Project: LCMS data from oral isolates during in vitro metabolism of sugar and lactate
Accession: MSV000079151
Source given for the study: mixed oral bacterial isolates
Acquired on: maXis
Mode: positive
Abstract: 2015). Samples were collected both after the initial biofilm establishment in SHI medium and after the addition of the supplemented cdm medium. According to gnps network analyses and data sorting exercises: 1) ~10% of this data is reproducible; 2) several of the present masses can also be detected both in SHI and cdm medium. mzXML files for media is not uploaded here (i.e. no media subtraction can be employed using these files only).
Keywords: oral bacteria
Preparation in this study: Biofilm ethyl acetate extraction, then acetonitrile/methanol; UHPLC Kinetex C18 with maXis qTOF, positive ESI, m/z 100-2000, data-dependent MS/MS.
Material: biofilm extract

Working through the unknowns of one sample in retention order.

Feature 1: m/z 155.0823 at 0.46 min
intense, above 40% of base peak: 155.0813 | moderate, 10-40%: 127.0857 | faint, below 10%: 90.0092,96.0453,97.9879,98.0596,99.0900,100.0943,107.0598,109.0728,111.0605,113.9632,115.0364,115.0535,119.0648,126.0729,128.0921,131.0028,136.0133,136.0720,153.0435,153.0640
Best ion formula, uncertain: C7H11N2O2+.

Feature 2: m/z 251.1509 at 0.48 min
intense, above 40% of base peak: 251.1485 [C12H19N4O2+ precursor] | moderate, 10-40%: 110.0705 [C5H8N3+],178.1327 [C10H16N3+],223.1560 [C11H19N4O+] | faint, below 10%: 93.0448 [C5H5N2+],95.0598 [C5H7N2+],96.0609,110.0261,111.0662 [C4H7N4+],115.9561,117.9318,121.0405 [C6H5N2O+],137.0179,137.0475,138.0645 [C6H8N3O+],139.0685,149.1125,166.0594 [C7H8N3O2+],170.1005,195.1137 [C10H15N2O2+],204.0076,205.0066
Ion C12H19N4O2+, likely [M+H]+ of C12H18N4O2; structure open.
Possible structures (probability): Cyclo(histidyl-leucyl), CC(C)CC1NC(=O)C(Cc2cnc[nH]2)NC1=O as [M+H]+ 0.12; Histidinyl-Leucine, CC(C)CC(NC(=O)C(N)Cc1c[nH]cn1)C(=O)O as [M+H-H2O]+ 0.07; none of these 0.81

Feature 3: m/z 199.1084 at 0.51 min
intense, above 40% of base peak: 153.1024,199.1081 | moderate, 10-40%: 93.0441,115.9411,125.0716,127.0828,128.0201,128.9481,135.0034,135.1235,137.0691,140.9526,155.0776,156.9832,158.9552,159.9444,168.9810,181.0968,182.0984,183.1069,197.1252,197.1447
Ion formula C9H15N2O3+; adduct and structure open.

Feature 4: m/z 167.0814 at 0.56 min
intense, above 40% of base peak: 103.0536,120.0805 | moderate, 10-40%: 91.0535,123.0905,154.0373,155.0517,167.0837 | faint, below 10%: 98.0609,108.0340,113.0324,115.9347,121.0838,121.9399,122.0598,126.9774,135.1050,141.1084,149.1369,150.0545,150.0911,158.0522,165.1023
Ion C8H11N2O2+, likely [M+H]+ of C8H10N2O2; structure open.

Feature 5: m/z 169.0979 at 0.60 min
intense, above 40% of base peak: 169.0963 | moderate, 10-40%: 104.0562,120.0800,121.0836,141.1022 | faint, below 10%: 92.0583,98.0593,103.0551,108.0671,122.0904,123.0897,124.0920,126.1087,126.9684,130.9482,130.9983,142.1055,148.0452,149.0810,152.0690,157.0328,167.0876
Best ion formula, uncertain: C8H13N2O2+.

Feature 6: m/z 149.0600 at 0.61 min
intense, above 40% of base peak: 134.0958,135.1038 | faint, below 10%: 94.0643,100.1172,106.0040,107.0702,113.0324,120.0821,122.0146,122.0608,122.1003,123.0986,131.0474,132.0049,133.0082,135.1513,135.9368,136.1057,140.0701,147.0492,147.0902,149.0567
Ion formula C9H9O2+; adduct and structure open. A better scan would help confirm this. Some main peaks are unassigned, so the spectrum may be mixed.

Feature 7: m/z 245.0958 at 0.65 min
intense, above 40% of base peak: 181.0959 [C9H13N2O2+] | moderate, 10-40%: 110.0248 [C5H4NO2+],120.0800 [C8H10N+],125.0714 [C6H9N2O+],127.0494 [C5H7N2O2+],128.0501,153.0999,154.0669 [C8H12NS+],166.0818,175.0547 [C6H11N2O2S+],182.0983,186.0035,189.1311,201.1411,227.0849 [C10H15N2O2S+],245.0940 [C10H17N2O3S+ precursor] | faint, below 10%: 102.9527,104.0521 [C4H10NS+],117.0562,120.1030 [C5H14NO2+],164.9948,239.0395
Ion C10H17N2O3S+, likely [M+H]+ of C10H16N2O3S; structure open. A better scan would help confirm this.
Possible structures for C10H16N2O3S [M+H]+ (probability): Cyclo(L-Pro-OMet), C[S+]([O-])CCC1NC(=O)C2CCCN2C1=O 0.15; none of these 0.85

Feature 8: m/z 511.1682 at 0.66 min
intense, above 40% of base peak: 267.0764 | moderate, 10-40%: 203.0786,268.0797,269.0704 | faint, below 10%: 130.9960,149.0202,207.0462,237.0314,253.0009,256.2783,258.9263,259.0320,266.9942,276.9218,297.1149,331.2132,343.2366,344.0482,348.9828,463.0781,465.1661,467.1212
Best ion formula, uncertain: C20H32N4NaO6S2+. A better scan would help confirm this.

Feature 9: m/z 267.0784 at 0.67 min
intense, above 40% of base peak: 267.0751 [C10H16N2NaO3S+ precursor] | moderate, 10-40%: 100.0734,107.0475,111.1244,119.0410,129.0693 [C10H9+],141.0706 [C6H14NaS+],149.0327,159.0847 [C8H15OS+],160.0300,164.9915,169.0975 [C8H13N2O2+],172.8839,176.0541 [C10H10NS+],188.0584,203.0796 [C9H12N2NaO2+],219.1093 [C10H16N2NaO2+],236.1314,241.9994,247.1067,252.0539,265.0803
Best ion formula, uncertain: C10H16N2NaO3S+. A better scan would help confirm this.
Possible structures for C10H16N2O3S [M+Na]+ (probability): Cyclo(L-Pro-OMet), C[S+]([O-])CCC1NC(=O)C2CCCN2C1=O 0.26; none of these 0.74

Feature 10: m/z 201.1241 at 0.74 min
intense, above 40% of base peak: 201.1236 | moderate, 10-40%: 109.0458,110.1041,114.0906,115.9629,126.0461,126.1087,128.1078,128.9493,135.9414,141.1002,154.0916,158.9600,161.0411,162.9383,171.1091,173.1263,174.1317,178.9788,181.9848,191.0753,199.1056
Best ion formula, uncertain: C9H17N2O3+. A better scan would help confirm this. Some main peaks are unassigned, so the spectrum may be mixed.

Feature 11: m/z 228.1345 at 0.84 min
intense, above 40% of base peak: 211.1068 [C10H15N2O3+] | moderate, 10-40%: 113.1063 [C6H13N2+],141.1036 [C7H13N2O+],145.9307,163.9416,169.0962 [C8H13N2O2+],213.1148 | faint, below 10%: 98.9952,113.0323,124.9870,128.9652,137.0830,143.9571,146.9453,156.1240,165.9805,168.0767 [C7H10N3O2+],171.1142 [C8H15N2O2+],186.9583,191.1192,196.1148,212.1115
Ion C10H18N3O3+, likely [M+H]+ of C10H17N3O3; structure open. Class: Carboxylic acids and derivatives. A better scan would help confirm this.
Possible structures for C10H17N3O3 [M+H]+ (probability): CC(C)CC1NC(=O)C(CC(N)=O)NC1=O 0.18; Cordycedipeptide A, CCC(C)C1NC(=O)C(CC(N)=O)NC1=O 0.07; none of these 0.75

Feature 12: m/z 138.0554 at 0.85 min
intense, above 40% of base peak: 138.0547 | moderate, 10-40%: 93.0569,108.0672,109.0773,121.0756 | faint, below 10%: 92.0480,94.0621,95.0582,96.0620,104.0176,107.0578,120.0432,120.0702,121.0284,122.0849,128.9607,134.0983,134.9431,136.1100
Ion formula C7H8NO2+; adduct and structure open.

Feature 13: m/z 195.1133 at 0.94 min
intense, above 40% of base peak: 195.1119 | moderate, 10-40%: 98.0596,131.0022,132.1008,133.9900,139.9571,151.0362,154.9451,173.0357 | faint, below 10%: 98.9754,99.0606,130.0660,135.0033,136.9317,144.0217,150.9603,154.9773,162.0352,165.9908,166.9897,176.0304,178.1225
Best ion formula, uncertain: C10H15N2O2+. A better scan would help confirm this.

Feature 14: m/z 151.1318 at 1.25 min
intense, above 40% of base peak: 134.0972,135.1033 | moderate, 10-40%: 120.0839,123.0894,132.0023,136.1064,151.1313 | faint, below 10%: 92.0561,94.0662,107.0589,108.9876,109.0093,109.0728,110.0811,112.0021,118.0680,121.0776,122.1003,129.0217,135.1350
Not annotated.

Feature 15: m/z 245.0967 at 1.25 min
intense, above 40% of base peak: 197.0916 [C9H13N2O3+] | moderate, 10-40%: 141.0642 [C6H9N2O2+],171.9979,200.1037,204.0758 | faint, below 10%: 95.0551,125.9835,131.0802 [C5H11N2O2+],131.9452,151.0067,160.9451,162.9687,184.1516,195.9755,198.0987,199.0999,199.9995,209.0642,215.0720,230.1693,238.0128,245.0987
Tentatively CSCCC1NC(=O)C2CC(O)CN2C1=O or a related isomer (C10H16N2O3S, [M+H]+). A better scan would help confirm this.
Possible structures for C10H16N2O3S [M+H]+ (probability): CSCCC1NC(=O)C2CC(O)CN2C1=O 0.55; none of these 0.45

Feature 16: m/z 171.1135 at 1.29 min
intense, above 40% of base peak: 171.1127 [C8H15N2O2+ precursor] | moderate, 10-40%: 113.1037,114.0900 [C6H12NO+],126.0923 [C7H12NO+],141.1008 [C7H13N2O+],143.1187 [C7H15N2O+] | faint, below 10%: 98.0726,108.0774,111.0542 [C5H7N2O+],114.0417,115.0515 [C4H7N2O2+],119.0387,125.1049,126.0326,127.0558,127.0888,128.9855,130.0047,138.0587,142.1037,151.0825,169.0964
Ion C8H15N2O2+, likely [M+H]+ of C8H14N2O2; structure open.
Possible structures for C8H14N2O2 [M+H]+ (probability): Levetiracetam, CCC(C(N)=O)N1CCCC1=O 0.10; 6,6-dimethyl-7-oxa-1,4-diazaspiro[4.4]nonan-3-one, CC1(C)OCCC12NCC(=O)N2 0.04; none of these 0.86

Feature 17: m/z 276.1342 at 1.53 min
intense, above 40% of base peak: 231.1123 [C13H15N2O2+],259.1047 [C14H15N2O3+] | moderate, 10-40%: 95.0629,96.9270,120.0793 [C8H10N+],121.0842,144.0766 [C5H10N3O2+],147.1095,150.0301 [C6H4N3O2+],160.9199,186.0910 [C12H12NO+],187.1588,189.0477,191.9621,192.9467,194.9313,206.9631,213.9731,218.9233,230.9533,232.1126,276.1326 [C14H18N3O3+ precursor]
Tentatively Cyclo(S-Phe-S-Gln), NC(=O)CCC1NC(=O)C(Cc2ccccc2)NC1=O or a related isomer (C14H17N3O3, [M+H]+). Class: Carboxylic acids and derivatives. A better scan would help confirm this.
Possible structures for C14H17N3O3 [M+H]+ (probability): Cyclo(S-Phe-S-Gln), NC(=O)CCC1NC(=O)C(Cc2ccccc2)NC1=O 0.59; none of these 0.41

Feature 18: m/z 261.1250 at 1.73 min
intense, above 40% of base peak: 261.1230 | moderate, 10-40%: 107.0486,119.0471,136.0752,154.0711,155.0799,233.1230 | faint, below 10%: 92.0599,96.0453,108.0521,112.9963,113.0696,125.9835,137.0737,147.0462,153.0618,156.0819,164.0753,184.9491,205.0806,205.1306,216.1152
Tentatively cyclo(tyrosyl-prolyl), O=C1NC(Cc2ccc(O)cc2)C(=O)N2CCCC12 or a related isomer (C14H16N2O3, [M+H]+).

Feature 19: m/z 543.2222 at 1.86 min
intense, above 40% of base peak: 283.1031,363.0852 | moderate, 10-40%: 137.9536,233.0345,270.9173,284.1069,286.0806,299.0735,310.0482,317.0797,318.0788 [C19H12NO4+],319.0877 [C13H16N2NaO6+],331.0575,335.0884,336.1063,337.0885,345.0681,345.9705,362.0370,364.0864,469.0803,479.0508
Ion formula C28H32N4NaO6+; adduct and structure open. A better scan would help confirm this.

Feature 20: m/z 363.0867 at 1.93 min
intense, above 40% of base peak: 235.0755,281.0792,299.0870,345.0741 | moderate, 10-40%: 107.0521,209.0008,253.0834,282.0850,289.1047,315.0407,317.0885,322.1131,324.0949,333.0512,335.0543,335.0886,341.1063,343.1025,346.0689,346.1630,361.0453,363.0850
Best ion formula, uncertain: C21H15O6+. A better scan would help confirm this. Some main peaks are unassigned, so the spectrum may be mixed.

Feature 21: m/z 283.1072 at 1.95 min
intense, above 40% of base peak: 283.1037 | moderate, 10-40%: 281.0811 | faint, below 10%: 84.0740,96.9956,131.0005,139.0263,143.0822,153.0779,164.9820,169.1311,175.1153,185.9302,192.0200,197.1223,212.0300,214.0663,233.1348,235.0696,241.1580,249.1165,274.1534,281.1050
Ion formula C14H16N2NaO3+; adduct and structure open. Another ion of the same compound would help confirm this.

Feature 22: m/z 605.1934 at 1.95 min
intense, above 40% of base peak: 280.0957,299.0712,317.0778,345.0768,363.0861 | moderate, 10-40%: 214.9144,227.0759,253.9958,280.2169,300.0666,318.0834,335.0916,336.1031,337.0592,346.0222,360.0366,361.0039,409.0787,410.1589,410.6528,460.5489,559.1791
Formula candidates: C26H39O12P2+, score 0.18.
